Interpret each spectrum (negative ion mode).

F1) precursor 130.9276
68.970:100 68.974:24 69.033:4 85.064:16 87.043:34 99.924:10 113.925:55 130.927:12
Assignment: Reads as inorganic or metal-containing ion. Confidence 0.80. The spectrum may be mixed. Observed at 1122 s. CE 21.5.

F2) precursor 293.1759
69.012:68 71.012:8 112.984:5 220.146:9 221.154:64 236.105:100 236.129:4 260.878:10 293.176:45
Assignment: The ion is C17H25O4-. A better scan would help confirm this. Confidence 0.97. Observed at 1123 s. CE 21.5.

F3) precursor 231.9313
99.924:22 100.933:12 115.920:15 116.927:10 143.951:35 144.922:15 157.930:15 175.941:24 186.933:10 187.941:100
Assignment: Reads as inorganic or metal-containing ion. Confidence 0.80. Observed at 1125 s. CE 21.5.

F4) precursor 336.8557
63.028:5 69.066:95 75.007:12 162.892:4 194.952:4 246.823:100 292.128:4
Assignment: Reads as inorganic or metal-containing ion. A better scan would help confirm this. Confidence 0.78. Observed at 1125 s. CE 21.5.

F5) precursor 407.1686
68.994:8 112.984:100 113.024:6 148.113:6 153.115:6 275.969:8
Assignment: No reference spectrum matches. Formula: undetermined. Observed at 1125 s. CE 21.5.

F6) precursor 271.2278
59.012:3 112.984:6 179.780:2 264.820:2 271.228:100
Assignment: Best ion formula, uncertain: C16H31O3-. Observed at 1127 s. CE 21.5.

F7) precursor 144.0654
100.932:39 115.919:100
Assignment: Reads as inorganic or metal-containing ion. Confidence 0.80. Observed at 1127 s. CE 21.5.

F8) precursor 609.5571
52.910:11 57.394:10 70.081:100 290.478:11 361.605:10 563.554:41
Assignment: Best ion formula, uncertain: C37H73N2O4-. Much of the strong signal is not assigned to this ion. Observed at 1127 s. CE 21.5.

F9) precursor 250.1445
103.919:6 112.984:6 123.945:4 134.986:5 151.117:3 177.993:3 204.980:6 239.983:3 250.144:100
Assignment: Reads as inorganic or metal-containing ion. Confidence 0.80. Observed at 1127 s. CE 21.5.

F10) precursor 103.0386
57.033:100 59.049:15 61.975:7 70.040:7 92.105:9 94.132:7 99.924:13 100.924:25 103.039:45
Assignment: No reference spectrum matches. Formula: undetermined. Mass differences fit CH2O2 to 57.033. The spectrum may be mixed. Observed at 1128 s. CE 21.5.

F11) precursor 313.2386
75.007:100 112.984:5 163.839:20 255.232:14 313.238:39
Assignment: Ion C18H33O4-, likely [M-H]- of C18H34O4; structure open. Much of the strong signal is not assigned to this ion. Observed at 1129 s. CE 21.5.

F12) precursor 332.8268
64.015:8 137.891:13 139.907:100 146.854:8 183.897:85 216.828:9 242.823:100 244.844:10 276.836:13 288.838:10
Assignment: Reads as inorganic or metal-containing ion. Confidence 0.80. Observed at 1129 s. CE 21.5.

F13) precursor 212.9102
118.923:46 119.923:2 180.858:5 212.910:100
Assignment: Reads as inorganic or metal-containing ion. Confidence 0.80. Observed at 1129 s. CE 21.5.

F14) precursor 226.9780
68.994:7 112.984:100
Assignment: Reads as inorganic or metal-containing ion. A better scan would help confirm this. Confidence 0.78. Observed at 1129 s. CE 21.5.

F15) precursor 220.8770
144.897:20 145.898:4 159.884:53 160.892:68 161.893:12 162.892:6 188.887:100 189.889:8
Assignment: Reads as inorganic or metal-containing ion. Confidence 0.80. Observed at 1130 s. CE 21.5.

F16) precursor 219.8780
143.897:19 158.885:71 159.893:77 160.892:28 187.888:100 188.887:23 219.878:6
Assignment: Reads as inorganic or metal-containing ion. Confidence 0.80. Observed at 1130 s. CE 21.5.

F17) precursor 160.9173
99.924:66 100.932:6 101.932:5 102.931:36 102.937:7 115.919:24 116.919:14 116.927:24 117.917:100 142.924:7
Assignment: Reads as inorganic or metal-containing ion. Confidence 0.80. The spectrum may be mixed. Observed at 1130 s. CE 21.5.

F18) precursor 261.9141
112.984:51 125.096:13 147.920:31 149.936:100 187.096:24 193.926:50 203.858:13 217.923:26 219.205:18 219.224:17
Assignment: Reads as inorganic or metal-containing ion. Confidence 0.80. Observed at 1130 s. CE 21.5.

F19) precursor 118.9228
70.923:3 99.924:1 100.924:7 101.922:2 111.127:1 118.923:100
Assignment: Reads as inorganic or metal-containing ion. Confidence 0.80. Observed at 1131 s. CE 21.5.

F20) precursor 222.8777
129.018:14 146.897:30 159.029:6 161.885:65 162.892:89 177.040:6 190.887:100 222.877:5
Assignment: Reads as inorganic or metal-containing ion. Confidence 0.80. Observed at 1131 s. CE 21.5.

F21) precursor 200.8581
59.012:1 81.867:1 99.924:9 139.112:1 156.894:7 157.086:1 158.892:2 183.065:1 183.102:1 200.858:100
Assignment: Reads as inorganic or metal-containing ion. Confidence 0.80. Observed at 1131 s. CE 21.5.

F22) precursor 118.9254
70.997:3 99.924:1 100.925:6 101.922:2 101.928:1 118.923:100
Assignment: Reads as inorganic or metal-containing ion. Confidence 0.65. Observed at 1131 s. CE 21.5.

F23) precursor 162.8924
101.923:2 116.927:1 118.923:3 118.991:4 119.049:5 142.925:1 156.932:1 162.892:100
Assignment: Reads as inorganic or metal-containing ion. A better scan would help confirm this. Confidence 0.78. Observed at 1132 s. CE 21.5.

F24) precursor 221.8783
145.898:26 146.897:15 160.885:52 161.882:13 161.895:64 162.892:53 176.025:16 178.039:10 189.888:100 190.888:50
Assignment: Reads as inorganic or metal-containing ion. Confidence 0.80. Observed at 1132 s. CE 21.5.

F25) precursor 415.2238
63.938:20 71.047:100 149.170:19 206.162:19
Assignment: Best ion formula, uncertain: C23H31N2O5-. Much of the strong signal is not assigned to this ion. Observed at 1132 s. CE 21.5.

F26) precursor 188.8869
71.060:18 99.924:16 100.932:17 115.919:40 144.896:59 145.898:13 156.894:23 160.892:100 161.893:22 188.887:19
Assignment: Reads as inorganic or metal-containing ion. Confidence 0.80. Observed at 1132 s. CE 21.5.

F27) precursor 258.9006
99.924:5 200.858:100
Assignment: Reads as inorganic or metal-containing ion. A better scan would help confirm this. Confidence 0.78. Observed at 1133 s. CE 21.5.

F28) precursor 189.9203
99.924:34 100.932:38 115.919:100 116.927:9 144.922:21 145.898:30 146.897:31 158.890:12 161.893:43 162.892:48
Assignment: Reads as inorganic or metal-containing ion. Confidence 0.80. Observed at 1133 s. CE 21.5.

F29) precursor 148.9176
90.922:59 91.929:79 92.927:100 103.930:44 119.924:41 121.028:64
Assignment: Reads as inorganic or metal-containing ion. Confidence 0.80. Observed at 1133 s. CE 21.5.

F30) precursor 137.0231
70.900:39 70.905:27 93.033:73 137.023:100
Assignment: Reads as inorganic or metal-containing ion. A better scan would help confirm this. Confidence 0.78. The spectrum may be mixed. Observed at 1133 s. CE 21.5.

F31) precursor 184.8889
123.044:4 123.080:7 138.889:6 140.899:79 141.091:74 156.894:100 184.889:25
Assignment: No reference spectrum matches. Formula: undetermined. Mass differences fit CO to 156.894, CO2 to 140.899. The spectrum may be mixed. Observed at 1133 s. CE 21.5.

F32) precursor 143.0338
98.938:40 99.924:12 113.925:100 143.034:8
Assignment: Reads as inorganic or metal-containing ion. Confidence 0.80. The spectrum may be mixed. Observed at 1134 s. CE 21.5.

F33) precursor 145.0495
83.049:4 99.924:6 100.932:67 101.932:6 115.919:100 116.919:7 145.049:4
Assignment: Reads as inorganic or metal-containing ion. Confidence 0.80. The spectrum may be mixed. Observed at 1134 s. CE 21.5.

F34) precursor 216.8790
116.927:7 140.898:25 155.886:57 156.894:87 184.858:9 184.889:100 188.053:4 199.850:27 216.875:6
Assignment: Reads as inorganic or metal-containing ion. Confidence 0.80. Observed at 1134 s. CE 21.5.

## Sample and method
Source: Solanum lycopersicum
Acquired on: Thermo Q Exactive Plus Orbitrap
Sample metadata: extract: isopropanol/chloroform/methanol lipid extraction; strain: Moneymaker; method: C30 reversed phase, negative mode; treatment: hypoxia (48 h waterlogging); material: roots; chromatography: Reversed phase; Thermo Accucore C30 (150 x 2.1mm,2.6um)
Data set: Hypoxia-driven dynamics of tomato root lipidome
